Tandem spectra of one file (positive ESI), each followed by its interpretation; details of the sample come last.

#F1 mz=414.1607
mz: 69.0338; ab: 15; label: C4H5O+ | mz: 81.0337; ab: 21; label: C5H5O+ | mz: 83.0493; ab: 4 | mz: 85.0285; ab: 32; label: C4H5O2+ | mz: 97.0285; ab: 16; label: C5H5O2+ | mz: 99.0441; ab: 13; label: C5H7O2+ | mz: 109.0286; ab: 31; label: C6H5O2+ | mz: 111.0442; ab: 6; label: C6H7O2+ | mz: 115.0392; ab: 15; label: C5H7O3+ | mz: 127.0393; ab: 100; label: C6H7O3+ | mz: 128.0426; ab: 7 | mz: 129.0549; ab: 4; label: C6H9O3+ | mz: 145.0499; ab: 8; label: C6H9O4+ | mz: 147.0655; ab: 9; label: C6H11O4+ | mz: 157.0497; ab: 12; label: C7H9O4+ | mz: 169.0497; ab: 8; label: C8H9O4+ | mz: 175.0604; ab: 18; label: C7H11O5+ | mz: 187.0605; ab: 6; label: C8H11O5+ | mz: 199.0606; ab: 15; label: C9H11O5+ | mz: 217.0709; ab: 6; label: C9H13O6+ | mz: 235.0814; ab: 4 | mz: 271.0811; ab: 4; label: C12H15O7+
Best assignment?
C15H28NO12+; most likely C15H24O12 as [M+NH4]+. No structure assigned. (p = 0.81). Retention time: 0.3 min.

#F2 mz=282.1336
mz: 55.0548; ab: 16; label: C4H7+ | mz: 59.0497; ab: 2; label: C3H7O+ | mz: 70.0655; ab: 2; label: C4H8N+ | mz: 83.0493; ab: 5; label: C5H7O+ | mz: 87.0441; ab: 1 | mz: 101.0598; ab: 22; label: C5H9O2+ | mz: 102.0632; ab: 1 | mz: 136.0760; ab: 2; label: C8H10NO+ | mz: 139.1234; ab: 2 | mz: 152.0569; ab: 7 | mz: 152.0706; ab: 1 | mz: 164.0706; ab: 11; label: C9H10NO2+ | mz: 165.0661; ab: 1 | mz: 182.0816; ab: 40; label: C9H12NO3+ | mz: 183.0850; ab: 4 | mz: 211.1080; ab: 2 | mz: 282.1336; ab: 100; label: precursor
What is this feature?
C14H20NO5+; most likely C14H19NO5 as [M+H]+. No structure assigned. Class: Carboxylic acids and derivatives. This scan alone may not settle the call. (p = 0.85). Retention time: 0.4 min.

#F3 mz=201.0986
mz: 86.0965; ab: 32; label: C5H12N+ | mz: 127.0505; ab: 100; label: C5H7N2O2+ | mz: 128.0538; ab: 6
Identity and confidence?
Ion formula probably C7H13N4O3+. (p = 0.66). Retention time: 0.4 min.

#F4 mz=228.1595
mz: 70.0654; ab: 7; label: C4H8N+ | mz: 72.0811; ab: 4; label: C4H10N+ | mz: 81.0337; ab: 8; label: C5H5O+ | mz: 83.0493; ab: 8; label: C5H7O+ | mz: 86.0965; ab: 4; label: C5H12N+ | mz: 87.0441; ab: 4; label: C4H7O2+ | mz: 98.0602; ab: 4; label: C5H8NO+ | mz: 100.0758; ab: 4; label: C5H10NO+ | mz: 101.0598; ab: 4; label: C5H9O2+ | mz: 111.0443; ab: 43; label: C6H7O2+ | mz: 128.0709; ab: 4; label: C6H10NO2+ | mz: 132.0116; ab: 4 | mz: 138.1030; ab: 4 | mz: 168.1385; ab: 14; label: C10H18NO+ | mz: 182.0816; ab: 5 | mz: 182.0929; ab: 3 | mz: 183.1133; ab: 5 | mz: 200.1035; ab: 3 | mz: 210.1492; ab: 5; label: C12H20NO2+ | mz: 211.1080; ab: 12 | mz: 212.0921; ab: 6 | mz: 228.1596; ab: 100; label: precursor
What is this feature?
C12H22NO3+; most likely C12H21NO3 as [M+H]+. No structure assigned. (p = 0.80). Retention time: 0.4 min.

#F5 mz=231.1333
mz: 70.0655; ab: 49; label: C4H8N+ | mz: 72.0811; ab: 37; label: C4H10N+ | mz: 81.0336; ab: 41; label: C5H5O+ | mz: 84.0809; ab: 35; label: C5H10N+ | mz: 86.0602; ab: 41; label: C4H8NO+ | mz: 86.0966; ab: 100; label: C5H12N+ | mz: 87.0442; ab: 34; label: C4H7O2+ | mz: 100.0757; ab: 32; label: C5H10NO+ | mz: 101.0598; ab: 43; label: C5H9O2+ | mz: 130.0503; ab: 34; label: C5H8NO3+ | mz: 138.1028; ab: 30 | mz: 140.0709; ab: 45; label: C7H10NO2+ | mz: 152.0709; ab: 45; label: C8H10NO2+ | mz: 170.0813; ab: 27; label: C8H12NO3+ | mz: 171.1129; ab: 26; label: C8H15N2O2+ | mz: 186.0763; ab: 50; label: C8H12NO4+ | mz: 187.1081; ab: 33; label: C8H15N2O3+ | mz: 189.1238; ab: 28; label: C8H17N2O3+ | mz: 204.0661; ab: 27 | mz: 213.1237; ab: 51; label: C10H17N2O3+ | mz: 214.1079; ab: 51; label: C10H16NO4+ | mz: 231.1332; ab: 81; label: precursor
Annotation?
Ion formula probably C10H19N2O4+. This scan alone may not settle the call. (p = 0.79). Retention time: 0.4 min.

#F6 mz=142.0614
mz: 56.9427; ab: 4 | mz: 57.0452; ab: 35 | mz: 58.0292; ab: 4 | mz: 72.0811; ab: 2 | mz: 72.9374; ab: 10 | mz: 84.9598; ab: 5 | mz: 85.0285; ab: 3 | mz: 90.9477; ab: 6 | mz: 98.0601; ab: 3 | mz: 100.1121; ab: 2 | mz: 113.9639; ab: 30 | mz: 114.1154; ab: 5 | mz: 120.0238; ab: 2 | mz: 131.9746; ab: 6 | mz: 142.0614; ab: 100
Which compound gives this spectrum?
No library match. No formula scored well. Small ions: 98.0601 C5H8NO+, 85.0285 C4H5O2+, 58.0292 C2H4NO+, 57.0452 C2H5N2+. Retention time: 0.4 min.

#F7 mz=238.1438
mz: 55.0547; ab: 9; label: C4H7+ | mz: 59.0496; ab: 2; label: C3H7O+ | mz: 70.0654; ab: 1 | mz: 83.0493; ab: 3; label: C5H7O+ | mz: 87.0442; ab: 5; label: C4H7O2+ | mz: 101.0598; ab: 16; label: C5H9O2+ | mz: 120.0810; ab: 9; label: C8H10N+ | mz: 122.0603; ab: 4; label: C7H8NO+ | mz: 136.0762; ab: 3; label: C8H10NO+ | mz: 138.0554; ab: 2; label: C7H8NO2+ | mz: 138.0917; ab: 34; label: C8H12NO+ | mz: 139.0949; ab: 3 | mz: 140.0710; ab: 2; label: C7H10NO2+ | mz: 152.0708; ab: 5; label: C8H10NO2+ | mz: 182.0816; ab: 1; label: C9H12NO3+ | mz: 192.0659; ab: 3 | mz: 192.1023; ab: 2; label: C11H14NO2+ | mz: 193.0692; ab: 1 | mz: 193.0975; ab: 1 | mz: 220.0973; ab: 2 | mz: 222.1127; ab: 5; label: C12H16NO3+ | mz: 238.1438; ab: 100; label: precursor
Which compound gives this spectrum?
C13H20NO3+; most likely C13H19NO3 as [M+H]+. No structure assigned. (p = 0.75). Retention time: 0.5 min.

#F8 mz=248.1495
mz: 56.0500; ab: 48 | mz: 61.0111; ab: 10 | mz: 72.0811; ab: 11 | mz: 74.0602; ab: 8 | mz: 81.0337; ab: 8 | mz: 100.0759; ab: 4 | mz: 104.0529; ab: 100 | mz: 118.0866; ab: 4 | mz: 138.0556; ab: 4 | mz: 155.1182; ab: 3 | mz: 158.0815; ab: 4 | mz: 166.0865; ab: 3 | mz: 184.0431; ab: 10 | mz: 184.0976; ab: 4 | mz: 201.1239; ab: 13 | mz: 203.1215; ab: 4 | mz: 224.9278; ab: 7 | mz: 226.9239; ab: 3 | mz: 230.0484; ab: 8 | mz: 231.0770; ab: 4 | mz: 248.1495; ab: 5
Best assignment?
The ion is C11H22NO5+. This scan alone may not settle the call. Some main peaks are unassigned, so the spectrum may be mixed. Retention time: 0.6 min.

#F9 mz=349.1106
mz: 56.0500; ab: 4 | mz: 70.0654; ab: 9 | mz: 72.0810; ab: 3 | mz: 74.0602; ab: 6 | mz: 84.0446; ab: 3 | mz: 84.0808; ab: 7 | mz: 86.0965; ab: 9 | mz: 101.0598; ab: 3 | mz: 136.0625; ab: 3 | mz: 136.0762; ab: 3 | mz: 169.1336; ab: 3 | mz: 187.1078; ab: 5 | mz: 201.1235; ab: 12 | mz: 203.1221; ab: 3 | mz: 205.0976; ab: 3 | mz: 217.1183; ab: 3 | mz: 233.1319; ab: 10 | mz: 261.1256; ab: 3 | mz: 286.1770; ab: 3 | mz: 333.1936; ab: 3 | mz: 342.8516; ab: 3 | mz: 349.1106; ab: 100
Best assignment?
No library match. No formula scored well. Small ions: 169.1336 C9H17N2O+, 136.0762 C8H10NO+, 136.0625 C5H6N5+, 101.0598 C5H9O2+, 86.0965 C5H12N+, 84.0808 C5H10N+, 84.0446 C4H6NO+, 74.0602 C3H8NO+, 72.0810 C4H10N+, 70.0654 C4H8N+, 56.0500 C3H6N+. Commonly read as 136.0762 (tyrosine immonium), 136.0625 (protonated adenine), 86.0965 (leucine or isoleucine immonium), though other structures fit. Retention time: 0.6 min.

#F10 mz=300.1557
mz: 55.0547; ab: 5; label: C4H7+ | mz: 70.0655; ab: 13; label: C4H8N+ | mz: 72.0811; ab: 8; label: C4H10N+ | mz: 82.0653; ab: 5; label: C5H8N+ | mz: 84.0810; ab: 4; label: C5H10N+ | mz: 86.0965; ab: 13; label: C5H12N+ | mz: 87.0440; ab: 4; label: C4H7O2+ | mz: 89.0597; ab: 6; label: C4H9O2+ | mz: 100.0758; ab: 3; label: C5H10NO+ | mz: 101.0598; ab: 13; label: C5H9O2+ | mz: 126.0916; ab: 6; label: C7H12NO+ | mz: 127.0394; ab: 4; label: C6H7O3+ | mz: 133.0863; ab: 4; label: C6H13O3+ | mz: 140.0710; ab: 4; label: C7H10NO2+ | mz: 144.1021; ab: 8; label: C7H14NO2+ | mz: 156.1020; ab: 4; label: C8H14NO2+ | mz: 182.0928; ab: 9; label: C8H12N3O2+ | mz: 187.1078; ab: 20; label: C8H15N2O3+ | mz: 214.1189; ab: 4; label: C9H16N3O3+ | mz: 282.1457; ab: 17; label: C13H20N3O4+ | mz: 283.1479; ab: 3 | mz: 300.1557; ab: 100; label: precursor
Best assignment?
Ion formula probably C13H22N3O5+. This scan alone may not settle the call. (p = 0.73). Retention time: 0.6 min.

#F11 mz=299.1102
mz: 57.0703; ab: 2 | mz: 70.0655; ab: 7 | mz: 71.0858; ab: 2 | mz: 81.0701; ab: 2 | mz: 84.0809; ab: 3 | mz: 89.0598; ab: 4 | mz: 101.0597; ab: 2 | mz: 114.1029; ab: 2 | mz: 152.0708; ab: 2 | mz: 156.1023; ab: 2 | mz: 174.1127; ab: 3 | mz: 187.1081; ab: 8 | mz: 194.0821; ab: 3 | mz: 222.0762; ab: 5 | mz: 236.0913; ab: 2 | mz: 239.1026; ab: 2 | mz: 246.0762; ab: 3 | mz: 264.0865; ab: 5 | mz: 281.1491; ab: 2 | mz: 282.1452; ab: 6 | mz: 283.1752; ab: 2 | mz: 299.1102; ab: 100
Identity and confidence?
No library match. No formula scored well. Small ions: 156.1023 C8H14NO2+, 152.0708 C8H10NO2+, 114.1029 C5H12N3+, 101.0597 C5H9O2+, 89.0598 C4H9O2+, 84.0809 C5H10N+, 81.0701 C6H9+, 71.0858 C5H11+, 70.0655 C4H8N+, 57.0703 C4H9+. Commonly read as 89.0598 (polyethylene glycol unit), 84.0809 (lysine or pipecolate immonium), 70.0655 (proline immonium), though other structures fit. Retention time: 0.7 min.

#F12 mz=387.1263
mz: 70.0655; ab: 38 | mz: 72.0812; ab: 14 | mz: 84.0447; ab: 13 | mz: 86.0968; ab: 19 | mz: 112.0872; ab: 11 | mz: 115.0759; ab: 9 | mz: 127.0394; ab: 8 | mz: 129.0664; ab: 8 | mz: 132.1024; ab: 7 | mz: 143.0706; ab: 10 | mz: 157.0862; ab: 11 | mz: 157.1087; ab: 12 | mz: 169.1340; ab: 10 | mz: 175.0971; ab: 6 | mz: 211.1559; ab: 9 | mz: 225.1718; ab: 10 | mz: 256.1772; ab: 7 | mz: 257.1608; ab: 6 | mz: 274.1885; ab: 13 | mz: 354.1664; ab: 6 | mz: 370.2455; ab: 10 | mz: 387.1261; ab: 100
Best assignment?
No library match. Formula candidates: C13H19N6O8+ 0.10. Small ions: 169.1340 C9H17N2O+, 157.1087 C6H13N4O+, 157.0862 C8H13O3+, 143.0706 C7H11O3+, 132.1024 C6H14NO2+, 129.0664 C5H9N2O2+, 127.0394 C6H7O3+, 115.0759 C6H11O2+, 112.0872 C5H10N3+, 86.0968 C5H12N+, 84.0447 C4H6NO+, 72.0812 C4H10N+, 70.0655 C4H8N+. Commonly read as 86.0968 (leucine or isoleucine immonium), 84.0447 (glutamate or glutamine fragment), 70.0655 (proline immonium), though other structures fit. Retention time: 0.7 min.

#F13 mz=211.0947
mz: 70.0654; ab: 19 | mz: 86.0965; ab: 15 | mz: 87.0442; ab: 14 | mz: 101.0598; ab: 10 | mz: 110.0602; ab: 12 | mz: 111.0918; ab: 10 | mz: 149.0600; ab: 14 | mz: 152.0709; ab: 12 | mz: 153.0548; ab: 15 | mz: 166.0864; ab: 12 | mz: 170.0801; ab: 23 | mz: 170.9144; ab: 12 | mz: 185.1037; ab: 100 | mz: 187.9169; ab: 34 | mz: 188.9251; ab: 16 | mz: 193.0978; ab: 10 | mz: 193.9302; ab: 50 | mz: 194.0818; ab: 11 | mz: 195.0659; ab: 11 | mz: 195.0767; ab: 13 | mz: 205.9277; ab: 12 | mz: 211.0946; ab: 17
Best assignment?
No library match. No formula scored well. Small ions: 153.0548 C8H9O3+, 152.0709 C8H10NO2+, 101.0598 C5H9O2+, 87.0442 C4H7O2+, 70.0654 C4H8N+. Commonly read as 70.0654 (proline immonium), though other structures fit. Retention time: 0.7 min.

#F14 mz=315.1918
mz: 55.0547; ab: 4; label: C4H7+ | mz: 70.0654; ab: 5; label: C4H8N+ | mz: 81.0336; ab: 4; label: C5H5O+ | mz: 84.0809; ab: 3; label: C5H10N+ | mz: 86.0965; ab: 16; label: C5H12N+ | mz: 87.0441; ab: 4; label: C4H7O2+ | mz: 87.0554; ab: 3; label: C3H7N2O+ | mz: 101.0598; ab: 4; label: C5H9O2+ | mz: 113.0712; ab: 3; label: C5H9N2O+ | mz: 124.0396; ab: 6; label: C6H6NO2+ | mz: 132.1023; ab: 9; label: C6H14NO2+ | mz: 140.0711; ab: 3; label: C7H10NO2+ | mz: 140.0820; ab: 3 | mz: 141.0665; ab: 9; label: C6H9N2O2+ | mz: 158.0924; ab: 14 | mz: 186.0875; ab: 9 | mz: 203.1032; ab: 3; label: C8H15N2O4+ | mz: 203.1392; ab: 3; label: C9H19N2O3+ | mz: 215.1393; ab: 3; label: C10H19N2O3+ | mz: 297.1810; ab: 4; label: C15H25N2O4+ | mz: 299.2590; ab: 3 | mz: 315.1916; ab: 100; label: precursor
Best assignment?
Ion formula probably C15H27N2O5+. Another ion of the same compound would help confirm this. (p = 0.55). Retention time: 0.7 min.

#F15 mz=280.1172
mz: 55.0548; ab: 12; label: C4H7+ | mz: 81.0335; ab: 10; label: C5H5O+ | mz: 84.0809; ab: 14; label: C5H10N+ | mz: 87.0441; ab: 13; label: C4H7O2+ | mz: 101.0598; ab: 19; label: C5H9O2+ | mz: 120.0811; ab: 20; label: C8H10N+ | mz: 136.0768; ab: 12; label: C8H10NO+ | mz: 149.0235; ab: 15; label: C8H5O3+ | mz: 175.0870; ab: 16 | mz: 176.1071; ab: 69; label: C11H14NO+ | mz: 177.1026; ab: 12 | mz: 188.1075; ab: 14; label: C12H14NO+ | mz: 200.0713; ab: 11; label: C12H10NO2+ | mz: 204.1024; ab: 100; label: C12H14NO2+ | mz: 205.1056; ab: 13 | mz: 206.1178; ab: 35; label: C12H16NO2+ | mz: 216.1025; ab: 17; label: C13H14NO2+ | mz: 222.1127; ab: 20; label: C12H16NO3+ | mz: 234.1127; ab: 77; label: C13H16NO3+ | mz: 252.1235; ab: 25; label: C13H18NO4+ | mz: 262.1077; ab: 17; label: C14H16NO4+ | mz: 280.1174; ab: 26; label: precursor
What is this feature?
Ion formula probably C14H18NO5+. (p = 0.59). Retention time: 0.9 min.

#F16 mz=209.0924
mz: 70.0654; ab: 10; label: C4H8N+ | mz: 71.0858; ab: 4 | mz: 86.0965; ab: 4 | mz: 87.0442; ab: 22; label: C4H7O2+ | mz: 96.0445; ab: 20; label: C5H6NO+ | mz: 107.0493; ab: 7; label: C7H7O+ | mz: 111.0919; ab: 18; label: C6H11N2+ | mz: 122.0603; ab: 4; label: C7H8NO+ | mz: 123.0556; ab: 30; label: C6H7N2O+ | mz: 124.0588; ab: 4 | mz: 133.0653; ab: 8; label: C9H9O+ | mz: 136.0762; ab: 4; label: C8H10NO+ | mz: 137.0600; ab: 4; label: C8H9O2+ | mz: 149.0599; ab: 7; label: C9H9O2+ | mz: 151.0392; ab: 5; label: C8H7O3+ | mz: 162.0548; ab: 4; label: C9H8NO2+ | mz: 164.0705; ab: 7; label: C9H10NO2+ | mz: 181.0971; ab: 6; label: C9H13N2O2+ | mz: 187.9169; ab: 9 | mz: 192.1022; ab: 9 | mz: 205.9278; ab: 6 | mz: 209.0924; ab: 100; label: precursor
What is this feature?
C10H13N2O3+; most likely C10H12N2O3 as [M+H]+. No structure assigned. (p = 0.83). Retention time: 1.0 min.
Ranked candidates for C10H12N2O3 [M+H]+: Allobarbital, C=CCC1(CC=C)C(=O)NC(=O)NC1=O (0.26); none of these (0.74)

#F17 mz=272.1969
mz: 72.0811; ab: 4 | mz: 84.0809; ab: 4; label: C5H10N+ | mz: 84.9598; ab: 4 | mz: 86.0965; ab: 4 | mz: 99.0917; ab: 11; label: C5H11N2+ | mz: 100.0757; ab: 100; label: C5H10NO+ | mz: 101.0598; ab: 3 | mz: 101.0791; ab: 5 | mz: 114.0915; ab: 17; label: C6H12NO+ | mz: 171.1494; ab: 37; label: C9H19N2O+ | mz: 172.1525; ab: 3 | mz: 192.9114; ab: 5 | mz: 196.0973; ab: 4 | mz: 212.1761; ab: 68; label: C11H22N3O+ | mz: 213.1602; ab: 27; label: C11H21N2O2+ | mz: 213.1795; ab: 7 | mz: 230.1864; ab: 32; label: C11H24N3O2+ | mz: 231.1901; ab: 4 | mz: 248.9008; ab: 4 | mz: 254.1860; ab: 5; label: C13H24N3O2+ | mz: 256.1181; ab: 5 | mz: 272.1972; ab: 24; label: precursor
Identity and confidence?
Tentatively N-[4-[3-acetamidopropyl(acetyl)amino]butyl]acetamide, CC(=O)NCCCCN(CCCNC(C)=O)C(C)=O (C13H25N3O3, [M+H]+). Class: Carboxylic acids and derivatives. (p = 0.55). Retention time: 1.1 min.
Ranked candidates for C13H25N3O3 [M+H]+: N-[4-[3-acetamidopropyl(acetyl)amino]butyl]acetamide, CC(=O)NCCCCN(CCCNC(C)=O)C(C)=O (0.55); none of these (0.45)

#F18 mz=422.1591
mz: 55.9643; ab: 3 | mz: 65.9074; ab: 4 | mz: 84.0809; ab: 8; label: C5H10N+ | mz: 91.8886; ab: 6 | mz: 129.1026; ab: 11; label: C6H13N2O+ | mz: 137.8376; ab: 4 | mz: 182.0564; ab: 33; label: C7H8N3O3+ | mz: 190.2247; ab: 4 | mz: 192.0773; ab: 6; label: C9H10N3O2+ | mz: 210.0877; ab: 100; label: C9H12N3O3+ | mz: 211.0915; ab: 6 | mz: 241.9175; ab: 4 | mz: 315.3257; ab: 4 | mz: 324.6955; ab: 4 | mz: 341.6798; ab: 6 | mz: 422.1592; ab: 71; label: precursor
Annotation?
C19H25ClN5O4+; most likely C19H24ClN5O4 as [M+H]+. No structure assigned. Class: Diazinanes. (p = 0.83). Retention time: 1.3 min.
Ranked candidates for C19H24ClN5O4 [M+H]+: O=c1n(CCCN2CCN(c3ccc(O)c(Cl)c3)CC2)nc2n1C=CC(O)C2O (0.50); none of these (0.50)

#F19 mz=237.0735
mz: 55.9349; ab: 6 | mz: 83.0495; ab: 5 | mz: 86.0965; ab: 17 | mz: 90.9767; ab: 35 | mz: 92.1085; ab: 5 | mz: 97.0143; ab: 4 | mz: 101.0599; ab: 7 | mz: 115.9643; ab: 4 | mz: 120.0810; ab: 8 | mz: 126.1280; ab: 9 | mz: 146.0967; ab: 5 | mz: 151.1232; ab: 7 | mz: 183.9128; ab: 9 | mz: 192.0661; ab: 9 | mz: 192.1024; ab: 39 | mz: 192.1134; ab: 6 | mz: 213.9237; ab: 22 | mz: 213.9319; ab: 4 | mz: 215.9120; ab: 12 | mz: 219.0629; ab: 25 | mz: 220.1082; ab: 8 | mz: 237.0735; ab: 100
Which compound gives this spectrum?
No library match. No formula scored well. Neutral losses: H2O to 219.0629. Small ions: 101.0599 C5H9O2+, 86.0965 C5H12N+, 83.0495 C5H7O+. Commonly read as 86.0965 (leucine or isoleucine immonium), though other structures fit. Retention time: 1.4 min.

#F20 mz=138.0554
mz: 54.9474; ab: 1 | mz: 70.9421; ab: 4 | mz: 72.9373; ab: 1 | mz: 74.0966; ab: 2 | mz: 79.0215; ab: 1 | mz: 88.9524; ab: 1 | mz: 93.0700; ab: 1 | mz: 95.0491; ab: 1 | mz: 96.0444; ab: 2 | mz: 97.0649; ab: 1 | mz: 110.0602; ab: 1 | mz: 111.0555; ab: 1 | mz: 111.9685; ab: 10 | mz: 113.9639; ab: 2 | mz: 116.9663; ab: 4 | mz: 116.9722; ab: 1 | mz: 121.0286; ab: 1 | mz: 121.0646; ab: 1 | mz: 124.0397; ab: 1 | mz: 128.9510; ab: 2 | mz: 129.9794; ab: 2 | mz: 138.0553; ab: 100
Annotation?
Ion formula probably C7H8NO2+. Retention time: 1.4 min.

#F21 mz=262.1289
mz: 56.0500; ab: 36; label: C3H6N+ | mz: 61.0111; ab: 10 | mz: 70.0655; ab: 21; label: C4H8N+ | mz: 74.0603; ab: 8; label: C3H8NO+ | mz: 86.0966; ab: 14; label: C5H12N+ | mz: 100.0758; ab: 11; label: C5H10NO+ | mz: 101.0599; ab: 15; label: C5H9O2+ | mz: 104.0530; ab: 100 | mz: 136.0764; ab: 8; label: C8H10NO+ | mz: 142.9484; ab: 9 | mz: 144.1021; ab: 25; label: C7H14NO2+ | mz: 156.1019; ab: 30; label: C8H14NO2+ | mz: 164.9302; ab: 27 | mz: 184.0972; ab: 13; label: C9H14NO3+ | mz: 202.1083; ab: 38; label: C9H16NO4+ | mz: 204.0658; ab: 23 | mz: 215.1381; ab: 8 | mz: 216.1235; ab: 8; label: C10H18NO4+ | mz: 220.1178; ab: 42; label: C9H18NO5+ | mz: 240.0182; ab: 13 | mz: 258.0292; ab: 8 | mz: 262.1279; ab: 18; label: precursor
What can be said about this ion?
The ion is C11H20NO6+. Class: Carboxylic acids and derivatives. (p = 0.99). Retention time: 1.5 min.

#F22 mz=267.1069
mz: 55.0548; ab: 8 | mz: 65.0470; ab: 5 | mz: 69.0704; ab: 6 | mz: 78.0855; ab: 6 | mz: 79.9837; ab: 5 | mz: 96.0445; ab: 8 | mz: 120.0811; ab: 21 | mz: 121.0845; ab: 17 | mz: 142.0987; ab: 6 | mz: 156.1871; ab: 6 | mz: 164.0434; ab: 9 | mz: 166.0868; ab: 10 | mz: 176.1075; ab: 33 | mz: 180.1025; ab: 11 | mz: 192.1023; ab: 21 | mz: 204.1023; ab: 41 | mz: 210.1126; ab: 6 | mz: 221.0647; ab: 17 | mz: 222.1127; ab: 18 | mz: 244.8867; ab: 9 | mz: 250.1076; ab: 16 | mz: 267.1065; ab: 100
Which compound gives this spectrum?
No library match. No formula scored well. Neutral losses: C2H6O to 221.0647. Small ions: 96.0445 C5H6NO+, 69.0704 C5H9+, 55.0548 C4H7+. Retention time: 1.5 min.
